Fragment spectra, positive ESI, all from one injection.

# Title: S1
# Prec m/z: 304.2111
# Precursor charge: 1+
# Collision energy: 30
69.0706 | 727 [C5H9+]
88.0762 | 484 [C4H10NO+]
111.1175 | 919 [C8H15+]
113.0601 | 1000 [C6H9O2+]
149.0973 | 743 [C10H13O+]
169.0868 | 744
222.9685 | 660
223.1328 | 752 [C13H19O3+]
224.9649 | 646
233.1538 | 647 [C15H21O2+]
$$$$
Tentative composition C15H30NO5+. A better scan would help confirm this. Estimated probability 0.77. Retention time: 636 s.

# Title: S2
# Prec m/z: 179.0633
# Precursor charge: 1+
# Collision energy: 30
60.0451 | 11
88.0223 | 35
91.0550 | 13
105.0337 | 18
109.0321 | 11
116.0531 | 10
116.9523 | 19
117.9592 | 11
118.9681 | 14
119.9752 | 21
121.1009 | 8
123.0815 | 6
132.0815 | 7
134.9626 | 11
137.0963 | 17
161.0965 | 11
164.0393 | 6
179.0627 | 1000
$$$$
Likely inorganic or metal-containing ion. A better scan would help confirm this. Estimated probability 0.78. Retention time: 637 s.

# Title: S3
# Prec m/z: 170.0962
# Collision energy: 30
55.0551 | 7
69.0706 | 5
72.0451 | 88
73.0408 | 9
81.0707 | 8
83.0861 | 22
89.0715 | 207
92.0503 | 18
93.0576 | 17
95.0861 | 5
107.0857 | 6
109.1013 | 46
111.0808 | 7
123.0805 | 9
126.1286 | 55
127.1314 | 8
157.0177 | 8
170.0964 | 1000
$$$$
Ion formula C12H12N+; adduct and structure open. Retention time: 638 s.

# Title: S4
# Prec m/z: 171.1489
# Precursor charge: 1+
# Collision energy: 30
55.0551 | 9
69.0706 | 11
72.0451 | 169 [C3H6NO+]
83.0861 | 47 [C6H11+]
89.0715 | 440 [C3H9N2O+]
92.0504 | 17
93.0574 | 14
111.0808 | 12
171.1491 | 1000 [precursor]
$$$$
Tentatively 3-Cyclohexyl-1,1-dimethylurea, CN(C)C(=O)NC1CCCCC1 (C9H18N2O, [M+H]+). Estimated probability 0.66. Retention time: 641 s.
Possible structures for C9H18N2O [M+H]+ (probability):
  3-Cyclohexyl-1,1-dimethylurea, CN(C)C(=O)NC1CCCCC1, p=66%
  other, p=34%

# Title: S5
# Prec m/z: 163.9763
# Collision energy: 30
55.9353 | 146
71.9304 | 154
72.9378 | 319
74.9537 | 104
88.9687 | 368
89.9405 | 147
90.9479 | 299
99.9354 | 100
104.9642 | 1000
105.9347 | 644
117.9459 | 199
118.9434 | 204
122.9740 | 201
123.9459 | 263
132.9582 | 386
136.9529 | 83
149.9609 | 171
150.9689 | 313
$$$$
Likely inorganic or metal-containing ion. Estimated probability 0.80. Retention time: 641 s.

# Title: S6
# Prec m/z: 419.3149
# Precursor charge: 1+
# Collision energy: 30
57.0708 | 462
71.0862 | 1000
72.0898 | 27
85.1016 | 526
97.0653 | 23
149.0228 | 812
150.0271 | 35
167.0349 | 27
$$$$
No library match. No confident formula. Small ions: 85.1016 C6H13+, 71.0862 C5H11+. Retention time: 640 s.

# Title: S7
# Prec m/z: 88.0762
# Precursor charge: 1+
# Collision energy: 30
56.0502 | 14 [C3H6N+]
60.0817 | 7
68.0503 | 6
69.0705 | 19
70.0661 | 263 [C4H8N+]
71.0498 | 6
72.9987 | 22
88.0761 | 1000 [precursor]
$$$$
Ion formula C4H10NO+; adduct and structure open. Estimated probability 0.92. Retention time: 636 s.
Possible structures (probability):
  Diethanolamine, OCCNCCO as [M+H-H2O]+, p=28%
  1,2-dimethylaziridin-2-ol, CN1CC1(C)O as [M+H]+, p=5%
  2-(1-Aziridinyl)ethanol, OCCN1CC1 as [M+H]+, p=4%
  other, p=63%

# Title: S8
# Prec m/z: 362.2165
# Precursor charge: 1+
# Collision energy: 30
85.0287 | 480 [C4H5O2+]
88.0762 | 695
97.0653 | 1000 [C6H9O+]
99.0442 | 840 [C5H7O2+]
111.0809 | 432 [C7H11O+]
113.0601 | 630 [C6H9O2+]
123.0802 | 572 [C8H11O+]
136.0623 | 612
153.0919 | 457 [C9H13O2+]
169.0847 | 526
201.2090 | 418
$$$$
Tentative composition C17H32NO7+. Estimated probability 0.57. Retention time: 636 s.

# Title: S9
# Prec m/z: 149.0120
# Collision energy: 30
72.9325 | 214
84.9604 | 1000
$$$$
Likely inorganic or metal-containing ion. A better scan would help confirm this. Estimated probability 0.78. Retention time: 637 s.

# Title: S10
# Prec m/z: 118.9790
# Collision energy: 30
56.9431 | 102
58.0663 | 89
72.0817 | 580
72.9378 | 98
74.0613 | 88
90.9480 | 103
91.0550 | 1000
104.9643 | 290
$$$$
Likely inorganic or metal-containing ion. A better scan would help confirm this. Estimated probability 0.78. Retention time: 640 s.

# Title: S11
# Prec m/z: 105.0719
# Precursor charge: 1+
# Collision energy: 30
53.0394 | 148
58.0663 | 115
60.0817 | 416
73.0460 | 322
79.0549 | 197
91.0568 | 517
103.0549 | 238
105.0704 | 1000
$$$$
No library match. No confident formula. Mass differences fit CH4O to 73.0460. Small ions: 103.0549 C8H7+, 79.0549 C6H7+. Retention time: 636 s.

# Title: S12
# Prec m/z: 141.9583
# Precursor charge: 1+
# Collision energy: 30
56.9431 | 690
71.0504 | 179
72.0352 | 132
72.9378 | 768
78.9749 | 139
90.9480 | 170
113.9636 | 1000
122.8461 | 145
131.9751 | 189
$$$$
Likely inorganic or metal-containing ion. Estimated probability 0.80. Retention time: 641 s.

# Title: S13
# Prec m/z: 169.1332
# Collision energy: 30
61.0405 | 26
67.0551 | 41 [C5H7+]
70.0663 | 64 [C4H8N+]
73.0401 | 106 [C2H5N2O+]
81.0707 | 107 [C6H9+]
92.0505 | 41 [C6H6N+]
93.0579 | 36
95.0861 | 33
97.1016 | 39
106.9440 | 22
108.9600 | 67
109.1013 | 500 [C8H13+]
111.0442 | 21
113.0601 | 21
123.0802 | 110 [C8H11O+]
126.1286 | 1000 [C8H16N+]
127.1314 | 29
169.1348 | 605 [precursor]
$$$$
Likely formula C9H16N2O ([M+H]+, ion C9H17N2O+). Estimated probability 0.84. Retention time: 635 s.

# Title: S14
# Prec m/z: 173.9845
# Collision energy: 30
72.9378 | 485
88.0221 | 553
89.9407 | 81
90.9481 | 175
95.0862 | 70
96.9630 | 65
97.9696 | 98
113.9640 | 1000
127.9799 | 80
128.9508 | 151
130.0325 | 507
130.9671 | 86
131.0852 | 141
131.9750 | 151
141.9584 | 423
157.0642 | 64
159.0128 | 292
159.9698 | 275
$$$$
Likely inorganic or metal-containing ion. Estimated probability 0.80. Retention time: 637 s.

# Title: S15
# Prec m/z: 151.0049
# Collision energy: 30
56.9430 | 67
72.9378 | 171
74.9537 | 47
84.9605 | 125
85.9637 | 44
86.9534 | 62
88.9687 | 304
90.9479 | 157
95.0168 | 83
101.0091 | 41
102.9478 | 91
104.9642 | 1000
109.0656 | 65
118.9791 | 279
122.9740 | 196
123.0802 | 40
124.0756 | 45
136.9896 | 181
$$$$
Likely inorganic or metal-containing ion. Estimated probability 0.80. Retention time: 638 s.

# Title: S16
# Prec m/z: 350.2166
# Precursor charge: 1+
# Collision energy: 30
60.0583 | 626
72.9348 | 759
97.0653 | 749 [C6H9O+]
110.1430 | 715
111.0809 | 778 [C7H11O+]
115.0763 | 738 [C6H11O2+]
123.0815 | 1000 [C8H11O+]
249.2927 | 731
$$$$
Tentative composition C16H32NO7+. Estimated probability 0.74. Retention time: 639 s.
Possible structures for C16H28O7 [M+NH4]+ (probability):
  CC1CCC(O)OC1COCC1CCCC(CCC(=O)OO)O1, p=12%
  Virgineol, COC1(CC(C)C)OCC2(O)C3CCC(C)(O)C(O)C3OC12O, p=3%
  other, p=85%

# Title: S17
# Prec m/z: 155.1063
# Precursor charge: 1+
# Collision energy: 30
57.0345 | 98 [C3H5O+]
67.0551 | 256 [C5H7+]
71.0135 | 225 [C3H3O2+]
81.0706 | 298 [C6H9+]
85.0652 | 136 [C5H9O+]
90.9035 | 767
93.0706 | 150 [C7H9+]
95.0862 | 900 [C7H11+]
97.0653 | 251 [C6H9O+]
99.0451 | 114 [C5H7O2+]
109.1012 | 954 [C8H13+]
112.1129 | 130
113.0190 | 1000
119.0864 | 104 [C9H11+]
122.9301 | 750
127.0350 | 154
137.0964 | 552 [C9H13O+]
141.0134 | 751
$$$$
Likely formula C9H14O2 ([M+H]+, ion C9H15O2+). Estimated probability 0.86. Retention time: 638 s.

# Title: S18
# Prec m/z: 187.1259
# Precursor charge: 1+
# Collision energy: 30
67.0551 | 33
71.0498 | 33
81.0706 | 48 [C6H9+]
83.0862 | 183 [C6H11+]
88.0222 | 1000 [C3H6NS+]
95.0862 | 66 [C7H11+]
105.0490 | 41 [C3H9N2S+]
109.1015 | 79 [C8H13+]
116.9528 | 68
117.9593 | 43
119.9751 | 60
122.9301 | 47
123.1175 | 79 [C9H15+]
127.0757 | 47
140.9403 | 37
141.1278 | 35
142.0691 | 65 [C7H12NS+]
187.1272 | 958 [precursor]
$$$$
Tentatively 3-cyclohexyl-1,1-dimethylthiourea, CN(C)C(=S)NC1CCCCC1 (C9H18N2S, [M+H]+). Estimated probability 0.60. Retention time: 640 s.
Possible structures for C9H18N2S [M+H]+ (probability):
  3-cyclohexyl-1,1-dimethylthiourea, CN(C)C(=S)NC1CCCCC1, p=60%
  other, p=40%

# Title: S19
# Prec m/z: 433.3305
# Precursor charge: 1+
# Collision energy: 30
57.0709 | 467 [C4H9+]
58.0659 | 45
71.0863 | 1000 [C5H11+]
85.1017 | 648 [C6H13+]
89.0602 | 220
95.0853 | 40 [C7H11+]
97.0653 | 100 [C6H9O+]
99.0442 | 81 [C5H7O2+]
109.0656 | 66 [C7H9O+]
113.0601 | 47 [C6H9O2+]
115.0751 | 55 [C6H11O2+]
123.0802 | 88 [C8H11O+]
133.0864 | 64
137.0963 | 43 [C9H13O+]
149.0229 | 708 [C8H5O3+]
150.0271 | 46
167.0329 | 62
169.0847 | 120
$$$$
Likely formula C27H44O4 ([M+H]+, ion C27H45O4+). Estimated probability 0.89. Retention time: 638 s.
Possible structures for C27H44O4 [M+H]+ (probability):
  CC(C)CCCCCCCOC(=O)c1ccccc1C(=O)OCCCCCCC(C)C, p=14%
  2-O-decyl 1-O-nonyl benzene-1,2-dicarboxylate, CCCCCCCCCCOC(=O)c1ccccc1C(=O)OCCCCCCCCC, p=9%
  other, p=77%

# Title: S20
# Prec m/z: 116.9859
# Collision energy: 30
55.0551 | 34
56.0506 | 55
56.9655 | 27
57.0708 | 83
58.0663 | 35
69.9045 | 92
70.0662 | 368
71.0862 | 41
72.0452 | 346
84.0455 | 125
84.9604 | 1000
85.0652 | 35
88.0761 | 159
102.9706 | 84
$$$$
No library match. No confident formula. Mass differences fit CH4O to 84.9604. Retention time: 638 s.

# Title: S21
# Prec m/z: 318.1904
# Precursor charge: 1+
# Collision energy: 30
88.0762 | 439
95.0862 | 383 [C7H11+]
97.0653 | 854 [C6H9O+]
99.0442 | 1000 [C5H7O2+]
101.0602 | 272 [C5H9O2+]
113.0590 | 275
115.0763 | 562 [C6H11O2+]
123.0802 | 490 [C8H11O+]
125.0965 | 244 [C8H13O+]
157.0869 | 296 [C8H13O3+]
183.1001 | 285
225.0865 | 227
$$$$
Tentative composition C15H28NO6+. Estimated probability 0.87. Retention time: 639 s.

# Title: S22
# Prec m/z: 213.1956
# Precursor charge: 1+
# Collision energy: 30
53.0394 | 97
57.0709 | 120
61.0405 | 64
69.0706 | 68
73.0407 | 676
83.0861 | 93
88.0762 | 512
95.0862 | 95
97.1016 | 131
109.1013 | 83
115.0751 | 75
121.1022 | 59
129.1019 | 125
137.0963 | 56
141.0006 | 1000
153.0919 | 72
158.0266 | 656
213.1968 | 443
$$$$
Tentative composition C12H25N2O+. The call may need more than this one scan. Retention time: 641 s.

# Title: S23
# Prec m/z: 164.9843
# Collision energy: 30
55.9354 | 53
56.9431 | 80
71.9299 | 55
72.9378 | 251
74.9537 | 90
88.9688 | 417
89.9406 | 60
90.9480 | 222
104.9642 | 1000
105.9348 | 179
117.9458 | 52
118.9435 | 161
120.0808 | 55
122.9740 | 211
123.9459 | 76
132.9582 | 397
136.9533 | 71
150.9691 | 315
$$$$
Likely inorganic or metal-containing ion. Estimated probability 0.80. Retention time: 637 s.

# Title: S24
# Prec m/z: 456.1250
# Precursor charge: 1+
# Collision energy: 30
91.0550 | 33
104.1067 | 24
114.0377 | 74 [C5H8NS+]
116.0709 | 39
120.0811 | 58 [C8H10N+]
122.0277 | 119 [C3H8NO2S+]
148.0751 | 100
160.0429 | 1000 [C6H10NO2S+]
161.0480 | 30
176.0713 | 323 [C10H10NO2+]
184.0744 | 24
217.0634 | 241
220.0425 | 82 [C11H10NO2S+]
279.0778 | 33
335.1082 | 58
$$$$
[M+H]+ of C19H25N3O6S2; a weak lead is benzylpenicilloyl-cysteine, CC1(C)SC(C(NC(=O)Cc2ccccc2)C(=O)NC(CS)C(=O)O)NC1C(=O)O or something close to it. Estimated probability 0.61. Retention time: 637 s.
Possible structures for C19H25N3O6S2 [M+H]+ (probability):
  benzylpenicilloyl-cysteine, CC1(C)SC(C(NC(=O)Cc2ccccc2)C(=O)NC(CS)C(=O)O)NC1C(=O)O, p=61%
  other, p=39%

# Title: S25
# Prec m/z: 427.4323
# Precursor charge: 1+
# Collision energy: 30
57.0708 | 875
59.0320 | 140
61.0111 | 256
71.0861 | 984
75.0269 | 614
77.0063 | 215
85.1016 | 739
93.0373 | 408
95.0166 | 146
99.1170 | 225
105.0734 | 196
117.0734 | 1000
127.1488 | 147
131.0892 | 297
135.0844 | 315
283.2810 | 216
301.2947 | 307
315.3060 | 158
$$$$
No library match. No confident formula. Small ions: 127.1488 C9H19+, 99.1170 C7H15+, 85.1016 C6H13+, 71.0861 C5H11+. Retention time: 637 s.

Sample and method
Source: Homo sapiens
Acquired on: Agilent 6545 QTOF
Run details: extract: 80% methanol; genotype: KDM2B knockdown (shKDM2B); material: breast cancer cells; strain: MDA-MB-231; chromatography: Reversed phase; Agilent InfityLab Poroshell 120 SB-C18 (100 x 2.1mm, 2.7um)
Study: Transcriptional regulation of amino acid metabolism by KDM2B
